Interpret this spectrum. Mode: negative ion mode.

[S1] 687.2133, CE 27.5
DOMINANT, over 60%: 687.213 [C30H39O18- precursor]	165.055 [C9H9O3-]	108.022 [C6H4O2-•] | MAJOR, 25 to 60%: 371.098	59.014 [C2H3O2-] | MINOR, 5 to 25%: 385.114 [C17H21O10-]	327.108	315.108	209.045 [C10H9O5-]	191.056 [C7H11O6-]	147.045 [C9H7O2-]	139.040 [C7H7O3-]	135.045 [C8H7O2-]	113.024 [C5H5O3-]	101.024 [C4H5O3-]	89.024 [C3H5O3-]	71.014 [C3H3O2-]	68.998 [C3HO2-]
Assignment: Best ion formula, uncertain: C30H39O18-.

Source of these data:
Organism listed for the study: Forsythia viridissima
Instrument: Q Exactive
Dataset: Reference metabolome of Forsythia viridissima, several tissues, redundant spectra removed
